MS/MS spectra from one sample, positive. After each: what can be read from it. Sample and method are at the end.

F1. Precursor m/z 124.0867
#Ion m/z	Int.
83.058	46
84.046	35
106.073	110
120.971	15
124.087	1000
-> The ion is C6H10N3+. A better scan would help confirm this. RT = 490 s

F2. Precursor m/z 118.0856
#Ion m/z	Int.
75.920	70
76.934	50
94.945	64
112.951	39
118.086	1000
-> Tentative composition C5H12NO2+. RT = 498 s

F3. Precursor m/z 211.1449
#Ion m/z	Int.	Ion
84.042	119
86.096	443	C5H12N+
98.060	94	C5H8NO+
125.069	179	C6H9N2O+
151.062	102
151.088	89	C8H11N2O+
151.113	98	C10H15O+
154.076	77
155.155	94	C9H19N2+
168.080	106
184.039	51
211.145	1000	precursor
-> Tentative composition C11H19N2O2+. Estimated probability 0.52. RT = 510 s

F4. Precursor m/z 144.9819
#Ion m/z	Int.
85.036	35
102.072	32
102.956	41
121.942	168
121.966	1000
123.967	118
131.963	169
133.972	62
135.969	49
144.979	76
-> Likely inorganic or metal-containing ion. Estimated probability 0.80. RT = 513 s

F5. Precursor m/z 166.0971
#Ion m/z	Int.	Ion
83.055	74
109.027	89
109.080	86
114.031	64
120.080	80
123.089	49
124.087	751	C6H10N3+
125.070	172	C6H9N2O+
125.090	64
126.068	71	C5H8N3O+
131.057	68
148.089	95
166.096	1000	precursor
-> Likely formula C8H11N3O ([M+H]+, ion C8H12N3O+). Estimated probability 0.81. RT = 531 s.
Structure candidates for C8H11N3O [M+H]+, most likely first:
  CC(=O)Nc1ccc(C)c(N)n1 (in silico): 4%
  CC(=O)Nc1cc(C)cc(N)n1 (in silico): 3%
  CC(=O)Nc1nc(N)ccc1C (in silico): 3%
  not listed: 90%

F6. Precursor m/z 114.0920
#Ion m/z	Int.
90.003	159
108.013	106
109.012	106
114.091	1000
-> Tentative composition C6H12NO+. RT = 534 s

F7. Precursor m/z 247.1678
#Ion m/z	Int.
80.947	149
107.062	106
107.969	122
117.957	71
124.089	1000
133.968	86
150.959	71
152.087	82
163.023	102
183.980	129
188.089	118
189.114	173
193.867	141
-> Tentative composition C12H19N6+. A better scan would help confirm this. Much of the strong signal is not assigned to this ion. RT = 539 s

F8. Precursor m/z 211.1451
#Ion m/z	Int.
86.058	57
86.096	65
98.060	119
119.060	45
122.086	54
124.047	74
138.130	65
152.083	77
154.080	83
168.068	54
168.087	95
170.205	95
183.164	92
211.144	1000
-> The ion is C11H19N2O2+. A better scan would help confirm this. RT = 542 s

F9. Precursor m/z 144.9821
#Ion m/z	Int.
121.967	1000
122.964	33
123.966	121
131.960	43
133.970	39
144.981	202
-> Likely inorganic or metal-containing ion. Estimated probability 0.80. RT = 546 s

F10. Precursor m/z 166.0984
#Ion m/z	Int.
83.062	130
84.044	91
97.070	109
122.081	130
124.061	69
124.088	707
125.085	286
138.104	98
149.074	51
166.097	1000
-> The ion is C8H12N3O+. A better scan would help confirm this. RT = 562 s

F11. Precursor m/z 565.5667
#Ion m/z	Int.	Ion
158.961	42
190.899	66
280.815	36
281.299	305
282.279	1000	C18H36NO+
283.249	51
283.285	122
299.307	356	C18H39N2O+
300.322	81
309.322	83
310.311	1000	C20H40NO+
311.317	255
312.315	70
327.338	310	C20H43N2O+
328.335	100
328.364	36
350.783	59
565.572	555	precursor
-> [M+H]+ of C36H72N2O2; probably N-[2-(hexadecanoylamino)ethyl]octadecanamide, CCCCCCCCCCCCCCCCCC(=O)NCCNC(=O)CCCCCCCCCCCCCCC or a near isomer. Estimated probability 0.71. RT = 573 s.
Structure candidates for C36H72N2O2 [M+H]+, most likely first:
  N-[2-(hexadecanoylamino)ethyl]octadecanamide, CCCCCCCCCCCCCCCCCC(=O)NCCNC(=O)CCCCCCCCCCCCCCC: 71%
  not listed: 29%

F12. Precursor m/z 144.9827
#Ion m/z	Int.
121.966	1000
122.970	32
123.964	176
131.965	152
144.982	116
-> Likely inorganic or metal-containing ion. Estimated probability 0.80. RT = 579 s

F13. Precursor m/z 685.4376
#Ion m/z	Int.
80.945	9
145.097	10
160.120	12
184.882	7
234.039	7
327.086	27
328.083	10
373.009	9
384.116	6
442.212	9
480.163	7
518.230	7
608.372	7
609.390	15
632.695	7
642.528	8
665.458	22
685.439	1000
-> Tentative composition C42H63NaO4P+. This ion alone may not settle the call. RT = 591 s

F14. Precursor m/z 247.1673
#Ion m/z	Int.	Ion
83.059	58	C4H7N2+
107.065	73
124.088	1000	C6H10N3+
125.093	69
146.049	71
148.086	46	C8H10N3+
165.117	128
201.101	46
206.137	126
-> Tentative composition C12H19N6+. Estimated probability 0.74. RT = 594 s

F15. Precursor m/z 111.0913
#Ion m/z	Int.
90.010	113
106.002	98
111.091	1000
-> Tentative composition C6H11N2+. A better scan would help confirm this. RT = 594 s

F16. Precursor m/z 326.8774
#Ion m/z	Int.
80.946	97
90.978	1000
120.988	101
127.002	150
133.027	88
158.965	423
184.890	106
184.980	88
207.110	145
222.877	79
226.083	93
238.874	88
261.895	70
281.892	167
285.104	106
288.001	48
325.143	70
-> Probably not a sample metabolite as such: salt cluster ion, C2H6O6Cl2Na4K+. A better scan would help confirm this. Estimated probability 0.92. RT = 594 s

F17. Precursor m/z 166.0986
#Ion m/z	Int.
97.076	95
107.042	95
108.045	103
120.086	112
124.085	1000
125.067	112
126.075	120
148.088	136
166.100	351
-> The ion is C8H12N3O+. A better scan would help confirm this. Much of the strong signal is not assigned to this ion. RT = 596 s

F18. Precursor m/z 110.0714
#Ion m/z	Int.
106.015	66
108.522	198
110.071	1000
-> The ion is C5H8N3+. A better scan would help confirm this. RT = 598 s

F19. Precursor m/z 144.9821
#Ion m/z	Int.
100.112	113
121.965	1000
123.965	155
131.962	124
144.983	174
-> Likely inorganic or metal-containing ion. Estimated probability 0.80. RT = 600 s

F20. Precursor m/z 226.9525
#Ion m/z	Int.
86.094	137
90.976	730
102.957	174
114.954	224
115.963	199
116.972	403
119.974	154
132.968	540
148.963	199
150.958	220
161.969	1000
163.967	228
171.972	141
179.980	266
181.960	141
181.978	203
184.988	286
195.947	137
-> Likely inorganic or metal-containing ion. A better scan would help confirm this. Estimated probability 0.78. RT = 601 s

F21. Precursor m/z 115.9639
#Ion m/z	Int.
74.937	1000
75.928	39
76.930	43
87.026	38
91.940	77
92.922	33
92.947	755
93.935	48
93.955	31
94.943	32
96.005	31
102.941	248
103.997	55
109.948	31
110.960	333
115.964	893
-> Likely inorganic or metal-containing ion. Estimated probability 0.80. RT = 601 s

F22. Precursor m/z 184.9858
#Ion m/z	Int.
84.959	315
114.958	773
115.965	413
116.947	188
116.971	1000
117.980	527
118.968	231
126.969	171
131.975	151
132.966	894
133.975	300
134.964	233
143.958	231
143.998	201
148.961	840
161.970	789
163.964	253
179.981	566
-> Likely inorganic or metal-containing ion. Estimated probability 0.80. RT = 603 s

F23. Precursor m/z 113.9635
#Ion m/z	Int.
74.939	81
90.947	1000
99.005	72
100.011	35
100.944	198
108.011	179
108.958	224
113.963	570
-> Likely inorganic or metal-containing ion. Estimated probability 0.80. RT = 604 s

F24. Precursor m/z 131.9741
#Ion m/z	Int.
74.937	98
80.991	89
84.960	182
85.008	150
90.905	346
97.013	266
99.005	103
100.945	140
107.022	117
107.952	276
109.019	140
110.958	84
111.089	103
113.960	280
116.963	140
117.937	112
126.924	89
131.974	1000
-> Likely inorganic or metal-containing ion. A better scan would help confirm this. Estimated probability 0.78. RT = 607 s

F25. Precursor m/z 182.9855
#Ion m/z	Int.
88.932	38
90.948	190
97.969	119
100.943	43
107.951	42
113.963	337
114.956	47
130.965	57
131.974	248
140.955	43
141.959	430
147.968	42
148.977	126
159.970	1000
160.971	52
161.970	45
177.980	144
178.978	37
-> Likely inorganic or metal-containing ion. Estimated probability 0.80. RT = 609 s

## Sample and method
Instrument: maXis 4G
Study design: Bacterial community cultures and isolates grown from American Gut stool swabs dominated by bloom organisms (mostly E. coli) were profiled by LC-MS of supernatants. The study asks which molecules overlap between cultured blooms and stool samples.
Run type: blank
Study: AMG Bloom Attack
